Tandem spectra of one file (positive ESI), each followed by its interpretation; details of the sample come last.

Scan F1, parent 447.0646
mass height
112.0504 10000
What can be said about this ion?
Tentatively Cdp-ethanolamine, NCCOP(=O)(O)OP(=O)(O)OCC1OC(n2ccc(N)nc2=O)C(O)C1O (C11H20N4O11P2, [M+H]+). (p = 0.67).
Ranked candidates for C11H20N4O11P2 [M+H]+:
  Cdp-ethanolamine, NCCOP(=O)(O)OP(=O)(O)OCC1OC(n2ccc(N)nc2=O)C(O)C1O, p=67%
  not listed, p=33%

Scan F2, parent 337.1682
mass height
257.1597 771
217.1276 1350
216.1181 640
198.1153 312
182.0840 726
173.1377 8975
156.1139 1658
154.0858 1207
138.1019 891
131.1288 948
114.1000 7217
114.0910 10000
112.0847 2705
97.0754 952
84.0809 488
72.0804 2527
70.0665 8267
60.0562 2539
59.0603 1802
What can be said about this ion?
Ion formula probably C12H25N4O7+. (p = 0.64).
Peak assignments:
  257.1597 = C11H21N4O3+
  217.1276 = C8H17N4O3+
  173.1377 = C7H17N4O+
  156.1139 = C7H14N3O+
  154.0858 = C8H12NO2+
  138.1019 = C7H12N3+
  131.1288 = C5H15N4+
  114.0910 = C6H12NO+
  97.0754 = C5H9N2+
  84.0809 = C5H10N+
  72.0804 = C4H10N+
  70.0665 = C4H8N+
  59.0603 = C2H7N2+

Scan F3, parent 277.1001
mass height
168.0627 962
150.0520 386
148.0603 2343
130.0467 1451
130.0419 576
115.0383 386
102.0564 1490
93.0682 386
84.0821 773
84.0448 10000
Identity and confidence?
[M+H]+ of C10H16N2O7, probably .gamma.-Glutamyl-L-glutamic Acid, NC(CCC(=O)NC(CCC(=O)O)C(=O)O)C(=O)O. Likely class: Carboxylic acids and derivatives. (p = 0.81).
Peak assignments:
  148.0603 = C5H10NO4+
  102.0564 = C4H8NO2+
  84.0821 = C5H10N+
  84.0448 = C4H6NO+
Ranked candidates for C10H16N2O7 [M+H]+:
  .gamma.-Glutamyl-L-glutamic Acid, NC(CCC(=O)NC(CCC(=O)O)C(=O)O)C(=O)O, p=81%
  Glu-glu, NC(CCC(=O)O)C(=O)NC(CCC(=O)O)C(=O)O, p=5%
  not listed, p=14%

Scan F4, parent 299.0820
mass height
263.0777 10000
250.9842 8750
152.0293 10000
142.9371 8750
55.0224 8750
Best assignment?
The ion is C10H16N2NaO7+. Another ion of the same compound would help confirm this. Some main peaks are unassigned, so the spectrum may be mixed.

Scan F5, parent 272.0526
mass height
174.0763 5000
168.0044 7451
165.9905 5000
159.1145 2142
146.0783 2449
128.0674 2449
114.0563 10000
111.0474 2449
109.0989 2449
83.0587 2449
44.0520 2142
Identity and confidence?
Ion formula probably C7H15NO8P+. (p = 0.70).
Peak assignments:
  174.0763 = C7H12NO4+
  168.0044 = C3H7NO5P+
  165.9905 = C3H5NO5P+
  114.0563 = C5H8NO2+

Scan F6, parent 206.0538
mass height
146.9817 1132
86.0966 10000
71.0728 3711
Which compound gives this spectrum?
Tentatively Phosphocholine, C[N+](C)(C)CCOP(=O)([O-])O (C5H14NO4P, [M+Na]+). Likely class: Organic phosphoric acids and derivatives. (p = 0.61).
Peak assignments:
  146.9817 = C2H5NaO4P+
  86.0966 = C5H12N+
Ranked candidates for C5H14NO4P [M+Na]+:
  Phosphocholine, C[N+](C)(C)CCOP(=O)([O-])O, p=61%
  not listed, p=39%

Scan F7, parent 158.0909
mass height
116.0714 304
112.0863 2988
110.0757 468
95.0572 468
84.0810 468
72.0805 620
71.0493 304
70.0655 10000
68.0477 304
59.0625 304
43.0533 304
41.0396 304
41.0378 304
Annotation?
C6H12N3O2+; most likely C6H11N3O2 as [M+H]+. No structure assigned. Likely class: Carboxylic acids and derivatives. (p = 0.84).
Peak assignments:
  112.0863 = C5H10N3+
  84.0810 = C5H10N+
  72.0805 = C4H10N+
  70.0655 = C4H8N+

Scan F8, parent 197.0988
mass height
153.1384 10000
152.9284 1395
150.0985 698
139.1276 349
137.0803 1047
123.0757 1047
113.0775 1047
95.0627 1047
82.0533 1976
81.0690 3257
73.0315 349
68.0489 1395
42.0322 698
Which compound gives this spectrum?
The ion is C6H14N4NaO2+. Another ion of the same compound would help confirm this. Some main peaks are unassigned, so the spectrum may be mixed.

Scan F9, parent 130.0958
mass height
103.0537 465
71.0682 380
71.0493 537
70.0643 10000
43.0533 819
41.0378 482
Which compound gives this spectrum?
C5H12N3O+; most likely C5H11N3O as [M+H]+. No structure assigned. (p = 0.86).
Peak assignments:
  71.0493 = C4H7O+
  70.0643 = C4H8N+
  43.0533 = C3H7+
  41.0378 = C3H5+
Ranked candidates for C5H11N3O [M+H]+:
  4-guanidinobutanal, N=C(N)NCCCC=O, p=30%
  2-hydroxypyrrolidine-1-carboximidamide, N=C(N)N1CCCC1O, p=15%
  not listed, p=55%

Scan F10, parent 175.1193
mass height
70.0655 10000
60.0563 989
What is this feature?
[M+H]+ of C6H14N4O2, probably Arginine, NC(N)=NCCCC(N)C(=O)O. Likely class: Carboxylic acids and derivatives. (p = 0.89).
Peak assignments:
  70.0655 = C4H8N+
Ranked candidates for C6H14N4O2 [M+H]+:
  Arginine, NC(N)=NCCCC(N)C(=O)O, p=89%
  not listed, p=11%

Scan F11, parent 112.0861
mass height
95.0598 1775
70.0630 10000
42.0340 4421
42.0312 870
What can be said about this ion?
C5H10N3+; most likely C5H9N3 as [M+H]+. No structure assigned. Some main peaks are unassigned, so the spectrum may be mixed.

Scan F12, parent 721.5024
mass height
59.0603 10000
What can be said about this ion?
Ion formula probably C44H70N2O4P+. Another ion of the same compound would help confirm this. (p = 0.85).
Peak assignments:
  59.0603 = C2H7N2+

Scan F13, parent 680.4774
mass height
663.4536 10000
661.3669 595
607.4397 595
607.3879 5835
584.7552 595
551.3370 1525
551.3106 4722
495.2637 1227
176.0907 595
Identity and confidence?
Tentatively Tris(2,4-di-tert-butylphenyl)phosphate, CC(C)(C)c1ccc(OP(=O)(Oc2ccc(C(C)(C)C)cc2C(C)(C)C)Oc2ccc(C(C)(C)C)cc2C(C)(C)C)c(C(C)(C)C)c1 (C42H63O4P, [M+NH4]+). Likely class: Organic phosphoric acids and derivatives. (p = 0.69).
Peak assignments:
  663.4536 = C42H64O4P+
  607.3879 = C38H56O4P+
  495.2637 = C30H40O4P+
Ranked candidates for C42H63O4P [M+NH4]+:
  Tris(2,4-di-tert-butylphenyl)phosphate, CC(C)(C)c1ccc(OP(=O)(Oc2ccc(C(C)(C)C)cc2C(C)(C)C)Oc2ccc(C(C)(C)C)cc2C(C)(C)C)c(C(C)(C)C)c1, p=69%
  tris(3,5-ditert-butylphenyl) phosphate, CC(C)(C)c1cc(OP(=O)(Oc2cc(C(C)(C)C)cc(C(C)(C)C)c2)Oc2cc(C(C)(C)C)cc(C(C)(C)C)c2)cc(C(C)(C)C)c1, p=4%
  not listed, p=27%

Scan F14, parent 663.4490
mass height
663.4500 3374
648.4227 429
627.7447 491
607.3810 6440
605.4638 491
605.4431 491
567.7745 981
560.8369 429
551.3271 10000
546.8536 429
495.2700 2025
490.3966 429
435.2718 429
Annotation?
[M+H]+ of C42H63O4P, probably Tris(2,4-di-tert-butylphenyl)phosphate, CC(C)(C)c1ccc(OP(=O)(Oc2ccc(C(C)(C)C)cc2C(C)(C)C)Oc2ccc(C(C)(C)C)cc2C(C)(C)C)c(C(C)(C)C)c1. Likely class: Organic phosphoric acids and derivatives. (p = 0.75).
Peak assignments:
  663.4500 = C42H64O4P+ precursor
  551.3271 = C34H48O4P+
  495.2700 = C30H40O4P+
Ranked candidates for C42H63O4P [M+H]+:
  Tris(2,4-di-tert-butylphenyl)phosphate, CC(C)(C)c1ccc(OP(=O)(Oc2ccc(C(C)(C)C)cc2C(C)(C)C)Oc2ccc(C(C)(C)C)cc2C(C)(C)C)c(C(C)(C)C)c1, p=75%
  not listed, p=25%

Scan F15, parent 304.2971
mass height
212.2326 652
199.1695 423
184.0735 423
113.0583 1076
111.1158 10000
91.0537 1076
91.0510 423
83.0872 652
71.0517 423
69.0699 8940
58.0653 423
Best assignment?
Ion formula probably C21H38N+. (p = 0.78).
Peak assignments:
  111.1158 = C8H15+
  91.0537 = C7H7+
  83.0872 = C6H11+
  69.0699 = C5H9+
  58.0653 = C3H8N+
